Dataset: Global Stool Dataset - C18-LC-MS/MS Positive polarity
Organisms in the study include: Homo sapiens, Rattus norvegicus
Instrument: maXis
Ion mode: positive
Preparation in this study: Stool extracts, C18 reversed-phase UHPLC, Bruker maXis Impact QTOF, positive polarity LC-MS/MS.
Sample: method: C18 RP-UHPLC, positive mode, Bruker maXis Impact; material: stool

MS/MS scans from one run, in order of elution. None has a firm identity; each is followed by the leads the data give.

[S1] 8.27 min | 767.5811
135.1182 13
161.1346 9
181.1233 12 C11H17O2+
189.1605 8
201.1615 8
243.2113 11 C18H27+
335.2189 30 C20H31O4+
339.2688 13 C24H35O+
343.1669 8 C24H23O2+
357.2780 100 C24H37O2+
358.2818 22
359.2802 8
369.1935 12
375.2115 8 C29H27+
375.2498 17 C23H35O4+
376.2514 8
377.1303 11
379.2811 9 C23H39O4+
What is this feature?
Tentatively CC(CCC(=O)OC1CCC2(C)C(C1)CC(O)C1C2CCC2(C)C(C(C)CCC(=O)O)CCC12)C1CCC2C3C(O)CC4CC(O)CCC4(C)C3CCC12C or a related isomer (C48H78O7, [M+H]+). Class: Steroids and steroid derivatives.
Possible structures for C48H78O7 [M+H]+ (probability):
  CC(CCC(=O)OC1CCC2(C)C(C1)CC(O)C1C2CCC2(C)C(C(C)CCC(=O)O)CCC12)C1CCC2C3C(O)CC4CC(O)CCC4(C)C3CCC12C: 10%
  CC(CCC(=O)OC1CCC2(C)C(C1)CC(O)C1C2CCC2(C)C(C(C)CCC(=O)O)CCC12)C1CCC2C3CC(O)C4CC(O)CCC4(C)C3CCC12C: 9%
  none of these: 81%

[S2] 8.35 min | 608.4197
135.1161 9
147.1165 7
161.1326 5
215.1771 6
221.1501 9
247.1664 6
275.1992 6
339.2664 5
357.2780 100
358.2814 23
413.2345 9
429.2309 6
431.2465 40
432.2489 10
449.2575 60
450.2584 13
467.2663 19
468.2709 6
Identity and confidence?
By mass alone: 161.1326 C12H17+, 147.1165 C11H15+, 135.1161 C10H15+.

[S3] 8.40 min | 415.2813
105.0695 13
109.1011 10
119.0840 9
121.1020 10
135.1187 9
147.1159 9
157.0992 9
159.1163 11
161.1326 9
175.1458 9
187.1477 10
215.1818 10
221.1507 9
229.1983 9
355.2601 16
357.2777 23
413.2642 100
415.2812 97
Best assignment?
The ion is C24H40NaO4+.

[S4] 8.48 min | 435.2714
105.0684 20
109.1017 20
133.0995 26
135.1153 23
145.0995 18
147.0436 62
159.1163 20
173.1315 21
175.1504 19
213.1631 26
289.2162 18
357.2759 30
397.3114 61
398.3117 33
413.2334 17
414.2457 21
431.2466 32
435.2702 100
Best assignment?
By mass alone: 159.1163 C12H15+, 109.1017 C8H13+.

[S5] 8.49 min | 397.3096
95.0864 43 C7H11+
105.0685 33 C8H9+
107.0850 45 C8H11+
133.1016 65 C10H13+
135.1167 33 C10H15+
145.1008 51 C11H13+
147.1161 70 C11H15+
157.0990 54
159.1173 72 C12H15+
161.1324 36 C12H17+
175.1483 37 C13H19+
185.1319 41 C14H17+
189.1638 36 C14H21+
201.1644 36 C15H21+
213.1638 52 C16H21+
255.2111 45 C19H27+
357.2798 54 C24H37O2+ loss of C3H4
397.3090 100 precursor
Best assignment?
Ion C27H41O2+, likely [M+H-2H2O]+ of C27H44O4; structure open. Class: Steroids and steroid derivatives.

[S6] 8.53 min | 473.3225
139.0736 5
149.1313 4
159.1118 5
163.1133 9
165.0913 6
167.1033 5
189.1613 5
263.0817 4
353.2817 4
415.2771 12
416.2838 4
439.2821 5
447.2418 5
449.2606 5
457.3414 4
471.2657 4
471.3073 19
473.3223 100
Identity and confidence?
Ion formula probably C27H46NaO5+. This ion alone may not settle the call.

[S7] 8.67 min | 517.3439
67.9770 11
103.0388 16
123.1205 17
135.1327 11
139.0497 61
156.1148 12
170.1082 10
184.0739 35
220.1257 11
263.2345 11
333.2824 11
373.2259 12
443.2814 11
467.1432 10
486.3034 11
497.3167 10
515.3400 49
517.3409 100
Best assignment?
Mass differences fit CH5N to 486.3034. By mass alone: 103.0388 C4H7O3+.

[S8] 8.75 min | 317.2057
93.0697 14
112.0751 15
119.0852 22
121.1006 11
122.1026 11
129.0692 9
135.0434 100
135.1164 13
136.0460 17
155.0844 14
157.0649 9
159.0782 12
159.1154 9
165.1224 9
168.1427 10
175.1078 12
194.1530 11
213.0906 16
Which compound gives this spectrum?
By mass alone: 165.1224 C6H17N2O3+, 135.1164 C10H15+, 129.0692 C10H9+, 121.1006 C9H13+, 119.0852 C9H11+, 93.0697 C7H9+.
